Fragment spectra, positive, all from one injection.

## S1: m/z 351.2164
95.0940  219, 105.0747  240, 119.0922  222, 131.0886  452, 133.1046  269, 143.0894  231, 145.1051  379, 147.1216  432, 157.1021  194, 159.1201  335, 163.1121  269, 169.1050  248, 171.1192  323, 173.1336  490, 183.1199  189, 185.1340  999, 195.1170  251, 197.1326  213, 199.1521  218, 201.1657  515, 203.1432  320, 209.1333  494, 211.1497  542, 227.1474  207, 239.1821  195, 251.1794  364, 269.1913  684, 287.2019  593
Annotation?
The ion is C20H31O5+. A better scan would help confirm this. Retention 4.2 min.

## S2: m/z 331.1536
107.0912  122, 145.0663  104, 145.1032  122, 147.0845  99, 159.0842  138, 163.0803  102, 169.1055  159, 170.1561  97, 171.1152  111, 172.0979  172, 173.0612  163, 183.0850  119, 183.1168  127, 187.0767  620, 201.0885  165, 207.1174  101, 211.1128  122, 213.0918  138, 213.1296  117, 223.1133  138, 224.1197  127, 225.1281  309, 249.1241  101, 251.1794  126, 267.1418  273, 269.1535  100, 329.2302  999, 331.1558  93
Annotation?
Likely formula C19H22O5 ([M+H]+, ion C19H23O5+). Retention 3.7 min.

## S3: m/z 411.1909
119.0496  47 C8H7O+ (piece *C=Cc1ccc(O)cc1), 119.0876  35, 145.0308  393, 145.1051  34, 146.0355  40, 147.0451  370 C9H7O2+ coumaroyl acylium, 148.0492  52, 149.0608  33, 161.0993  35, 163.0791  33, 175.1143  62, 177.0564  999 C10H9O3+ feruloyl acylium, 178.0604  92, 185.1099  33, 189.1674  33, 203.0662  33, 205.1238  37, 206.0795  46, 218.1161  44, 223.1279  38, 235.1445  119 C13H19N2O2+ (piece *NCCCCNC(=O)C=Cc1ccc(O)cc1), 245.1584  34, 263.1349  55, 265.1571  72 C14H21N2O3+ loss of C9H6O2, 268.1003  36, 270.1998  33, 391.2100  33, 409.2170  164
Best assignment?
[M+H]+ of C23H26N2O5, probably COc1cc(C=CC(=O)NCCCCNC(=O)C=Cc2ccc(O)cc2)ccc1O. Retention 3.6 min.
Candidates for C23H26N2O5 [M+H]+, with the chance of each: 0.75 COc1cc(C=CC(=O)NCCCCNC(=O)C=Cc2ccc(O)cc2)ccc1O; 0.25 none of these

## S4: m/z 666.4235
100.1177  485, 114.0967  33, 142.0887  53, 177.0588  43, 210.1496  66 C12H20NO2+, 215.1544  30, 227.1759  58 C12H23N2O2+, 247.1809  443 C15H23N2O+, 248.1851  91, 275.1754  999, 276.1777  161, 279.1714  54 C15H23N2O3+, 357.2147  92 C16H29N4O5+, 388.2575  523 C17H34N5O5+, 389.2595  135, 501.3425  397, 502.3419  150, 503.3495  32
Annotation?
Likely formula C37H55N5O6 ([M+H]+, ion C37H56N5O6+). Retention 4.5 min.

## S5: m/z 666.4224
100.1191  179, 171.1157  48, 177.0560  109 C10H9O3+, 185.0972  251 C13H13O+, 186.1045  46 C11H12N3+, 203.1086  151 C13H15O2+, 204.1163  55, 247.1833  226 C15H23N2O+, 267.1728  54 C14H23N2O3+, 275.1761  274 C16H23N2O2+, 276.1799  51, 279.1680  49 C10H23N4O5+, 285.1469  66 C13H21N2O5+, 299.1610  111 C14H23N2O5+, 313.1797  999, 314.1847  279, 315.1843  82, 331.1895  848 C15H27N2O6+, 332.1929  535 C13H26N5O5+, 333.1960  244, 334.1975  121, 339.1568  344 C16H23N2O6+, 353.1711  185, 388.2584  134 C17H34N5O5+, 389.2590  57, 501.3436  155 C28H45N4O4+ loss of C9H11NO2, 502.3453  88 C32H44N3O2+ loss of C5H12N2O4, 622.0343  85
Best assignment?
Likely formula C37H55N5O6 ([M+H]+, ion C37H56N5O6+). A better scan would help confirm this. Retention 4.5 min.

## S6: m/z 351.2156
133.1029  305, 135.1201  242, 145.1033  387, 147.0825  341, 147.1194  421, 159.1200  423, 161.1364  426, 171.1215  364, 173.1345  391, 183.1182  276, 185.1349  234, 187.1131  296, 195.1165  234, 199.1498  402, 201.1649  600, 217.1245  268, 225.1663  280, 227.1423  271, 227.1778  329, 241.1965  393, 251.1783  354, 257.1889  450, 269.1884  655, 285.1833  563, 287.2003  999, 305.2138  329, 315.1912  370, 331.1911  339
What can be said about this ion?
The ion is C20H31O5+. A better scan would help confirm this. Retention 3.9 min.

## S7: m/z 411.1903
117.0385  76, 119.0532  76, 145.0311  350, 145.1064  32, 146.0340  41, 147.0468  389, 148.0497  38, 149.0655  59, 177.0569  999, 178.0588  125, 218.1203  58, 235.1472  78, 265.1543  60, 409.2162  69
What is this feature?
The ion is C23H27N2O5+. A better scan would help confirm this. Retention 3.7 min.

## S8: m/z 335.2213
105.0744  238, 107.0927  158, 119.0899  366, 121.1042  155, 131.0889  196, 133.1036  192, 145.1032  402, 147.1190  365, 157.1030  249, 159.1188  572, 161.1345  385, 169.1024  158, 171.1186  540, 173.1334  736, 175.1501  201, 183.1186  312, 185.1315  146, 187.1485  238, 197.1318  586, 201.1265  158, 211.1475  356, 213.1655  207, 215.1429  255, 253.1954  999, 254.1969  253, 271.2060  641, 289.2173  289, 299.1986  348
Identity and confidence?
Likely formula C20H30O4 ([M+H]+, ion C20H31O4+). Retention 4.5 min.

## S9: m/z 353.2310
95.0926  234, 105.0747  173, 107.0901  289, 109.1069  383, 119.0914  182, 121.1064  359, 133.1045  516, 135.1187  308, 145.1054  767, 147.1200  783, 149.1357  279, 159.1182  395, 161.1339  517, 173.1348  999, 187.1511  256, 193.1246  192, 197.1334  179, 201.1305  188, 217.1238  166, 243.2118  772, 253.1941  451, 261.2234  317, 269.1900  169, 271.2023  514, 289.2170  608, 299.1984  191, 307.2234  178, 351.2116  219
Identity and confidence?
Best ion formula, uncertain: C20H33O5+. A better scan would help confirm this. Much of the strong signal is not assigned to this ion. Retention 4.1 min.

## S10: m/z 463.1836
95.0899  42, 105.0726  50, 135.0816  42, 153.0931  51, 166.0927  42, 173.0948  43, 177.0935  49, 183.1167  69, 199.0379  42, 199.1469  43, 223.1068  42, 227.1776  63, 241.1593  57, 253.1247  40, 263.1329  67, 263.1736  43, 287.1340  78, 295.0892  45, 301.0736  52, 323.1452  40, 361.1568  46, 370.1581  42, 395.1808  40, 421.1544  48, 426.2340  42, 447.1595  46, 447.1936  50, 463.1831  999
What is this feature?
Best ion formula, uncertain: C24H28N2NaO6+. This ion alone may not settle the call. Retention 3.8 min.

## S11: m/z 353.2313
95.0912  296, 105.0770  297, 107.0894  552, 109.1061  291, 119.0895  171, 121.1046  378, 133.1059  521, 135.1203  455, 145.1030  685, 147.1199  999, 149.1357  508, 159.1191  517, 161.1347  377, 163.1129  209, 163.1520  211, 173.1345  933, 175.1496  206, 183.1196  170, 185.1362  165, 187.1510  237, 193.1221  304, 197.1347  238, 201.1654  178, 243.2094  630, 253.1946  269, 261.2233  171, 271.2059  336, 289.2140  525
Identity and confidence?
Best ion formula, uncertain: C20H33O5+. A better scan would help confirm this. Much of the strong signal is not assigned to this ion. Retention 4.1 min.

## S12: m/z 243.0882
95.0889  38, 121.1054  43, 128.0719  38, 129.0735  48, 130.0681  63, 131.0904  44, 141.0735  43, 145.0787  156, 146.0802  43, 158.1019  36, 170.0726  204 C10H8N3+ loss of C2H3NO2, 171.0742  35, 172.0887  999 C10H10N3+ loss of C2HNO2, 173.0959  43, 175.0951  33, 182.0771  34, 190.1041  66, 197.0876  46, 197.1337  35, 198.0696  480, 198.1815  39, 199.0705  72, 199.1004  39, 200.0820  37, 216.0771  857 C11H10N3O2+ loss of HCN, 217.0813  132, 218.0911  52, 243.0880  431 C12H11N4O2+ precursor
What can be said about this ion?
[M+H]+ of C12H10N4O2, probably lumichrome, Cc1cc2nc3[nH]c(=O)[nH]c(=O)c3nc2cc1C. Class: Pteridines and derivatives. A better scan would help confirm this. Retention 3.4 min.
Candidates for C12H10N4O2 [M+H]+, with the chance of each: 0.83 lumichrome, Cc1cc2nc3[nH]c(=O)[nH]c(=O)c3nc2cc1C; 0.17 none of these

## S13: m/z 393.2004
105.0743  35, 107.0890  69, 125.1012  32, 149.0263  76, 149.0672  37, 159.0823  35, 161.1338  38, 166.0507  64 C8H8NO3+, 171.1178  49 C13H15+, 173.1001  34, 175.0759  47 C11H11O2+, 178.0517  744 C9H8NO3+, 179.0556  42, 184.1343  38, 191.1089  43 C12H15O2+, 192.0668  137 C10H10NO3+, 199.1170  36, 201.0913  47 C13H13O2+ loss of C7H16N2O4, 202.1002  39, 234.1123  999 C13H16NO3+ loss of C7H13NO3, 235.1153  156, 241.1665  32, 329.1804  37, 331.1847  34, 335.1454  41, 337.1308  46, 391.1680  49, 391.2119  188
Best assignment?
Best ion formula, uncertain: C20H29N2O6+. Retention 4.0 min.

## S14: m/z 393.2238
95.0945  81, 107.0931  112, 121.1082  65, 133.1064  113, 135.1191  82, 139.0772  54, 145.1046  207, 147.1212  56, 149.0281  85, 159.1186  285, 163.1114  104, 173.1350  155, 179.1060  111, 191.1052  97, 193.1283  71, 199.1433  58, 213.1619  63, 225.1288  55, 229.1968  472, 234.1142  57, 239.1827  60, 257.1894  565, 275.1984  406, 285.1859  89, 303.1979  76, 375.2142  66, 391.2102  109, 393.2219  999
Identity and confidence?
Precursor loses C6H12O6 to 213.1619. By mass alone: 159.1186 C12H15+. Retention 4.1 min.

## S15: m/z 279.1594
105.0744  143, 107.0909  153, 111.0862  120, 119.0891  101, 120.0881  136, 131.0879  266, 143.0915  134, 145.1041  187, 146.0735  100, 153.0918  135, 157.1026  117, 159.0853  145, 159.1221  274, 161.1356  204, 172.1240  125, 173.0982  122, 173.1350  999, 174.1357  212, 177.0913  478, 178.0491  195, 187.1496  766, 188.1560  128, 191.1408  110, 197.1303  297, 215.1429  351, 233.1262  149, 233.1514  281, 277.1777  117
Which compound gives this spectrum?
Best ion formula, uncertain: C16H23O4+. A better scan would help confirm this. Much of the strong signal is not assigned to this ion. Retention 3.5 min.

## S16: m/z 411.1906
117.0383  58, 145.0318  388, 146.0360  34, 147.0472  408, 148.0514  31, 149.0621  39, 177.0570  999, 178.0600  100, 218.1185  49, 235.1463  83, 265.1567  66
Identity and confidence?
The ion is C23H27N2O5+. A better scan would help confirm this. Retention 3.7 min.

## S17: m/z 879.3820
145.0336  61, 177.0563  999 C10H9O3+, 178.0612  113, 248.1301  61 C14H18NO3+, 265.1551  36, 291.0671  49, 323.0929  314, 324.0960  91, 341.1112  46, 411.1872  103, 412.1956  47, 439.1850  479, 440.1821  117 C23H26N3O6+, 527.2875  37, 529.3005  33, 587.2384  43, 615.2322  182 C29H35N4O11+, 616.2350  60, 703.3329  52
What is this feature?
Likely formula C48H54N4O12 ([M+H]+, ion C48H55N4O12+). Retention 4.1 min.

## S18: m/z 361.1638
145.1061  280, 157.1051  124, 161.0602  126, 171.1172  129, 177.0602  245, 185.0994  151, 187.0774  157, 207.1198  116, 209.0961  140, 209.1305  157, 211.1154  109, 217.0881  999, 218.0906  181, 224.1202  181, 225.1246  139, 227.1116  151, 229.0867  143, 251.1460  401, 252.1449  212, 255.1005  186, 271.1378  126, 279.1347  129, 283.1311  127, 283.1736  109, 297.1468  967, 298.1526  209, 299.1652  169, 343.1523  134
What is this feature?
Likely formula C20H24O6 ([M+H]+, ion C20H25O6+). Retention 3.6 min.

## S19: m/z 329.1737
109.1037  46, 145.1040  142, 147.0818  55 C10H11O+ loss of C10H14O3, 159.0835  131, 161.0600  128 C10H9O2+ loss of C10H16O2, 162.0672  50, 171.0816  79 C12H11O+ loss of C8H14O3, 172.0930  47, 173.0973  105 C12H13O+ loss of C8H12O3, 181.1058  54, 183.1228  56, 185.0958  77 C13H13O+ loss of C7H12O3, 187.0750  83 C12H11O2+ loss of C8H14O2, 187.1126  100 C13H15O+ loss of C7H10O3, 199.1415  44, 200.1178  61, 201.0934  999 C13H13O2+ loss of C7H12O2, 202.0936  113, 211.1110  52, 213.0911  207 C14H13O2+ loss of C6H12O2, 215.1057  55, 227.1066  368 C15H15O2+ loss of C5H10O2, 227.1367  67, 228.1098  64, 265.1581  79, 267.1339  57, 283.1734  76, 329.1782  75 C20H25O4+ precursor
Identity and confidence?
Likely formula C20H24O4 ([M+H]+, ion C20H25O4+). A better scan would help confirm this. Retention 4.0 min.

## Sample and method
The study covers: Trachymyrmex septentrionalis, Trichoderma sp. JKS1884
Mass spectrometer: maXis
Run details: extract: dichloromethane:methanol 2:1; treatment: untreated (dry); material: fungus garden; time: day 0
Dataset: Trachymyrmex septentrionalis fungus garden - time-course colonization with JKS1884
